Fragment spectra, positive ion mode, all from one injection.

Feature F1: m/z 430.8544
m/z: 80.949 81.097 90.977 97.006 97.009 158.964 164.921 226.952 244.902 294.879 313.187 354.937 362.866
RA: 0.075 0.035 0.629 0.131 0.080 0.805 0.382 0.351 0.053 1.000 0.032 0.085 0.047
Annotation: Reads as inorganic or metal-containing ion. The spectrum may be mixed. Elutes at 34.9 min. Collision energy 27.5.

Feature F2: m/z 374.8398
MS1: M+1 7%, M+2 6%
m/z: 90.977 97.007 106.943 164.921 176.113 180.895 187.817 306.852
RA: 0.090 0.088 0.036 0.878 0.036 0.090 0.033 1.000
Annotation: Reads as inorganic or metal-containing ion. Elutes at 34.8 min. Collision energy 27.5.

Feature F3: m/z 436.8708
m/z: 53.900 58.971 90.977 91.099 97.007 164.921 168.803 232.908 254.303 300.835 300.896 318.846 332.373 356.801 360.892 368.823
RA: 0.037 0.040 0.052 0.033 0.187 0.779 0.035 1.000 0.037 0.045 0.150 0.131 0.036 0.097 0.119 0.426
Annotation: Reads as inorganic or metal-containing ion. The spectrum may be mixed. Elutes at 34.9 min. Collision energy 27.5.

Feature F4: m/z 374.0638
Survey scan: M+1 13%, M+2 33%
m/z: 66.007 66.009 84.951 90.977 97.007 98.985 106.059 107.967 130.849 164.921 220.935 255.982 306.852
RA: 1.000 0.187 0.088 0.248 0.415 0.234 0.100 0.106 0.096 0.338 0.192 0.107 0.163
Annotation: Reads as inorganic or metal-containing ion. This scan alone may not settle the call. Elutes at 35.0 min. Collision energy 27.5.

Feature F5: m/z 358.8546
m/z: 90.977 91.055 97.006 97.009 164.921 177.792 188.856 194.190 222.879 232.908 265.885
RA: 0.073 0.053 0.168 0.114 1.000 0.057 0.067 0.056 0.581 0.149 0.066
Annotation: Reads as inorganic or metal-containing ion. The spectrum may be mixed. Elutes at 34.8 min. Collision energy 27.5.

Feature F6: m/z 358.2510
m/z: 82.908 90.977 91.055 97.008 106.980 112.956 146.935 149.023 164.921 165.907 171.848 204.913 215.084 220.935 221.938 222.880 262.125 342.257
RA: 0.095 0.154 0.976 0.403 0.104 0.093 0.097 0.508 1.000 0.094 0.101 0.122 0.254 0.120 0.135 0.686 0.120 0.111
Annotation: Fragments with one fitting formula: 149.023 C8H5O3+, 91.055 C7H7+. The spectrum may be mixed. Elutes at 35.0 min. Collision energy 27.5.

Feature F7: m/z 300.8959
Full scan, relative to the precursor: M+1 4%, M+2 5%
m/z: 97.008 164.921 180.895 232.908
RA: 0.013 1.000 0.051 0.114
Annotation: Reads as inorganic or metal-containing ion. Elutes at 34.8 min. Collision energy 27.5.

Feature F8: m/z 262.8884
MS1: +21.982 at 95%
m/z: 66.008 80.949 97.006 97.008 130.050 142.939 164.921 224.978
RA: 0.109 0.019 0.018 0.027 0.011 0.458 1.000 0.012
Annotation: Reads as inorganic or metal-containing ion. Elutes at 34.9 min. Collision energy 27.5.

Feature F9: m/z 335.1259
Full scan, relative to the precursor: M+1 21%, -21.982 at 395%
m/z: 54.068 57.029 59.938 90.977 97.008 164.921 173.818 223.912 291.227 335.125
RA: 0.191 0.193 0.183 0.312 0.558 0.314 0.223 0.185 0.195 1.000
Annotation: The ion is C19H20NaO4+. This ion alone may not settle the call. Some main peaks are unassigned, so the spectrum may be mixed. Elutes at 35.0 min. Collision energy 27.5.

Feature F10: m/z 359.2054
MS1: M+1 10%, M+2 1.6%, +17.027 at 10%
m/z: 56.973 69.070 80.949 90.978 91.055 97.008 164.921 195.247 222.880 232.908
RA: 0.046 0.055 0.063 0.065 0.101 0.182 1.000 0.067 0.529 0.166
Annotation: Best ion formula, uncertain: C21H28NO4+. What was isolated is the M+1 isotope of that ion. Elutes at 34.9 min. Collision energy 27.5.

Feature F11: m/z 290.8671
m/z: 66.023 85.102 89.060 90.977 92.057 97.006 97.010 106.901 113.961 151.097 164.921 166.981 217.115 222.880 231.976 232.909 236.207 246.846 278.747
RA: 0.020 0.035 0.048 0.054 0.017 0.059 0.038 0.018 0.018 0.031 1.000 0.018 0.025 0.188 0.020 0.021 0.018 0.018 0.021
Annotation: Reads as inorganic or metal-containing ion. Elutes at 35.0 min. Collision energy 27.5.

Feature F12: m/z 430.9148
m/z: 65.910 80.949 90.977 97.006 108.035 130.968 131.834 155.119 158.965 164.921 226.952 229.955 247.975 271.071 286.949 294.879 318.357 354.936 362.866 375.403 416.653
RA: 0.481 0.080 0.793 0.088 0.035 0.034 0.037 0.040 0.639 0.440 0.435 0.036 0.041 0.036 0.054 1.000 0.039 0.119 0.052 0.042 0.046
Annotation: Reads as inorganic or metal-containing ion. This scan alone may not settle the call. The spectrum may be mixed. Elutes at 34.9 min. Collision energy 27.5.

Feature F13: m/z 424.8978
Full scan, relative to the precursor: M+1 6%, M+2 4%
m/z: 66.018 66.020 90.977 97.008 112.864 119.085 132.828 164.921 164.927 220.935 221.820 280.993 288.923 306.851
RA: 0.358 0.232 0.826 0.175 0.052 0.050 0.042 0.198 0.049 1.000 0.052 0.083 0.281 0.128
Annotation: Reads as inorganic or metal-containing ion. Elutes at 34.8 min. Collision energy 27.5.

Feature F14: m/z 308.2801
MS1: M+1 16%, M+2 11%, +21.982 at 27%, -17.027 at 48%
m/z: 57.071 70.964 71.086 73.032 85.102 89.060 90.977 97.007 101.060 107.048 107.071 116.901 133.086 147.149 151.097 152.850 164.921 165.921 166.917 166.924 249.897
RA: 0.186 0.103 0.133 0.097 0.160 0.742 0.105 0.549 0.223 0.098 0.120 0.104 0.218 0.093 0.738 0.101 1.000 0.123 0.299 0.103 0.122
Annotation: Best ion formula, uncertain: C16H38NO4+. This spectrum alone may not be enough to confirm it. Elutes at 34.8 min. Collision energy 27.5.

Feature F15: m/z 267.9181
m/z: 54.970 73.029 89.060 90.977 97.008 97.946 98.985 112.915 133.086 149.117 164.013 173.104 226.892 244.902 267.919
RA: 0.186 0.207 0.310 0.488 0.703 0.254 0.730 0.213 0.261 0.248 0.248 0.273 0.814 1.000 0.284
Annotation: Reads as inorganic or metal-containing ion. The spectrum may be mixed. Elutes at 34.8 min. Collision energy 27.5.

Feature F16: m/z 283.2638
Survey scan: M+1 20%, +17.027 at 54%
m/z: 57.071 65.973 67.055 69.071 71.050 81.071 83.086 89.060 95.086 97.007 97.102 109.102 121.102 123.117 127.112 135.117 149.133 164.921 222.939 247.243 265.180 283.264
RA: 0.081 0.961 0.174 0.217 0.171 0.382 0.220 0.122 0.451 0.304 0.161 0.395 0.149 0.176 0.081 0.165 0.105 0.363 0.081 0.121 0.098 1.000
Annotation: C18H35O2+; most likely C18H34O2 as [M+H]+. No structure assigned. Elutes at 34.9 min. Collision energy 27.5.
Annotated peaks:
  283.264 = C18H35O2+ precursor
  247.243 = C18H31+
  149.133 = C11H17+
  135.117 = C10H15+
  127.112 = C8H15O+
  123.117 = C9H15+
  121.102 = C9H13+
  109.102 = C8H13+
  97.102 = C7H13+
  95.086 = C7H11+
  83.086 = C6H11+
  81.071 = C6H9+
  71.050 = C4H7O+
  69.071 = C5H9+
  67.055 = C5H7+
  57.071 = C4H9+

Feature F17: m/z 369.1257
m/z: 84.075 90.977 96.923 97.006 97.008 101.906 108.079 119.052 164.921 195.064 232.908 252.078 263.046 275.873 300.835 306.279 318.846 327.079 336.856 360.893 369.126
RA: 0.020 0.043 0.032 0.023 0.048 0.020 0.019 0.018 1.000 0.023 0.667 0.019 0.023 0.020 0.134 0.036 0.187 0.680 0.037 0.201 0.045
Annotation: The ion is C21H22O4P+. This scan alone may not settle the call. Some main peaks are unassigned, so the spectrum may be mixed. The spectrum may be mixed. Elutes at 34.8 min. Collision energy 27.5.

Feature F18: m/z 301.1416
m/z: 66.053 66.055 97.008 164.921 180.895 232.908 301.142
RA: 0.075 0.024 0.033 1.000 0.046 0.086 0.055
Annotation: The ion is C16H22NaO4+. This ion alone may not settle the call. Some main peaks are unassigned, so the spectrum may be mixed. The spectrum may be mixed. Elutes at 35.0 min. Collision energy 27.5.

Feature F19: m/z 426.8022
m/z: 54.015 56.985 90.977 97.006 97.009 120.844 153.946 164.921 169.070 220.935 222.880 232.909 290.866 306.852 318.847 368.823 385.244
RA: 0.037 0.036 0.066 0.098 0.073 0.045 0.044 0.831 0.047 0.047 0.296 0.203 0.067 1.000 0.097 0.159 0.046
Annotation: Reads as inorganic or metal-containing ion. The spectrum may be mixed. Elutes at 35.0 min. Collision energy 27.5.

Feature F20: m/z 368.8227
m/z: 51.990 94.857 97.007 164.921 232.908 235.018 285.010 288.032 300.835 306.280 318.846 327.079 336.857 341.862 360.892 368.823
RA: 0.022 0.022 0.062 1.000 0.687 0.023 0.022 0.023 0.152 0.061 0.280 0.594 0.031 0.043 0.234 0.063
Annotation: Reads as inorganic or metal-containing ion. The spectrum may be mixed. Elutes at 34.8 min. Collision energy 27.5.

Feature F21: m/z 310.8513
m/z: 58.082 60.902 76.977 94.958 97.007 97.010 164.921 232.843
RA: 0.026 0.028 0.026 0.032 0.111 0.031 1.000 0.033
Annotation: Reads as inorganic or metal-containing ion. This scan alone may not settle the call. Elutes at 34.8 min. Collision energy 27.5.

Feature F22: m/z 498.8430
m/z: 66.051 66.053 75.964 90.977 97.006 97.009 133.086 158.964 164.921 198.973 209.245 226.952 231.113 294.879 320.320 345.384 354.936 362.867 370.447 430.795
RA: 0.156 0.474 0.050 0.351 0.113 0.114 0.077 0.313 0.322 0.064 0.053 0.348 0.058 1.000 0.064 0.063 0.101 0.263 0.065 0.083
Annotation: Reads as inorganic or metal-containing ion. The spectrum may be mixed. Elutes at 34.8 min. Collision energy 27.5.

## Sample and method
Mass spectrometer: Thermo Q Exactive Orbitrap
Run type: blank
Method: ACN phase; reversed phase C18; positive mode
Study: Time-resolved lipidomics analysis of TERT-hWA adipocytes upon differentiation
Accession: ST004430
